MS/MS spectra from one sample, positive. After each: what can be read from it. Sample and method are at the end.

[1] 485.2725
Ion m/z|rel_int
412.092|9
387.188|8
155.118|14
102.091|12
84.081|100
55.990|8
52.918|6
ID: By mass alone: 155.118 C8H15N2O+, 102.091 C5H12NO+, 84.081 C5H10N+. Commonly read as 84.081 (lysine or pipecolate immonium), though other structures fit. tR 2.0 min.

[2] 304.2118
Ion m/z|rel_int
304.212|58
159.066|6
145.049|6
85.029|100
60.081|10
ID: Probably CAR 8:0;O, C15H29NO5, as [M+H]+. (p = 0.79). tR 3.0 min.
Peak formulas, by exact mass: m/z 304.212 C15H30NO5+ precursor; m/z 145.049 C6H9O4+ (C9H21NO lost); m/z 85.029 C4H5O2+; m/z 60.081 C3H10N+

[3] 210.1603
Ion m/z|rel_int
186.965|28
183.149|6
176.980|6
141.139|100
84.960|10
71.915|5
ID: Tentative formulas, best first: C11H20N3O+, score 0.17. By mass alone: 141.139 C8H17N2+. tR 3.6 min.

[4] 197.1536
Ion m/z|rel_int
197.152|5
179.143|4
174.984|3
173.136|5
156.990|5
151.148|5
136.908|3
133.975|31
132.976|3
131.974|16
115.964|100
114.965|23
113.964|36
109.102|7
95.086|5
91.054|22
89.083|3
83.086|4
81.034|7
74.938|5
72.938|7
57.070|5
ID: Tentative composition C12H21O2+. Much of the strong signal is not assigned to this ion. tR 5.9 min.

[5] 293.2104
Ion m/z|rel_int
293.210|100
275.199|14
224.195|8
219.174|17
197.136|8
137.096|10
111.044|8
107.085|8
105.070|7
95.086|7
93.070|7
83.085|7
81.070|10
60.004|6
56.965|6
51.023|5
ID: Tentative composition C18H29O3+. (p = 0.72). tR 6.1 min.
Peak formulas, by exact mass: m/z 293.210 C18H29O3+ precursor; m/z 219.174 C15H23O+ (C3H6O2 lost); m/z 137.096 C9H13O+ (C9H16O2 lost); m/z 111.044 C6H7O2+ (C12H22O lost); m/z 107.085 C8H11+ (C10H18O3 lost); m/z 105.070 C8H9+ (C10H20O3 lost); m/z 95.086 C7H11+ (C11H18O3 lost); m/z 93.070 C7H9+; m/z 83.085 C6H11+; m/z 81.070 C6H9+; m/z 51.023 C4H3+

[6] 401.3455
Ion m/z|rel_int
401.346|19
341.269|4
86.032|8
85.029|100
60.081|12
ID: Composition C23H46NO4+; not identified further. What was isolated is the M+1 isotope of that ion. (p = 0.95). tR 6.7 min.

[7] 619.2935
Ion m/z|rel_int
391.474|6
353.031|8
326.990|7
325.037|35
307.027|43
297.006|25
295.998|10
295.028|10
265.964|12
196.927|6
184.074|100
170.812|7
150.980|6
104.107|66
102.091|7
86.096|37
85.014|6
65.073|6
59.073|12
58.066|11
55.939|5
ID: By mass alone: 104.107 C5H14NO+, 102.091 C5H12NO+, 86.096 C5H12N+, 58.066 C3H8N+. Commonly read as 104.107 (choline), though other structures fit. tR 6.9 min.

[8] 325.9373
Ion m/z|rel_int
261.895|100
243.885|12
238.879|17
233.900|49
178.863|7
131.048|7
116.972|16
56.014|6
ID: Reads as inorganic or metal-containing ion. (p = 0.80). tR 7.6 min.

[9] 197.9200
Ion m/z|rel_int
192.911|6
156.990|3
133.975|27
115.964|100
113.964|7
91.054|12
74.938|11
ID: Reads as inorganic or metal-containing ion. (p = 0.65). tR 7.6 min.

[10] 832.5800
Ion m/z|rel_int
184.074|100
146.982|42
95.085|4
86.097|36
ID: Tentative composition C46H84NNaO8P+. (p = 0.81). tR 8.8 min.
Peak formulas, by exact mass: m/z 146.982 C2H5NaO4P+; m/z 95.085 C7H11+; m/z 86.097 C5H12N+

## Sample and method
Source: Mus musculus
MS platform: Q Exactive
Preparation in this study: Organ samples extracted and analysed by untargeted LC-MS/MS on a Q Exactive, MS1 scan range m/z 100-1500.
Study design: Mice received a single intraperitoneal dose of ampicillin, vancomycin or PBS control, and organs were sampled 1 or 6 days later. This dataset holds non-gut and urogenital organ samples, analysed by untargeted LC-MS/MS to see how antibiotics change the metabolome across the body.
Material: heart
Sex: female
Study: ABX 3D Mouse Plates 22-28
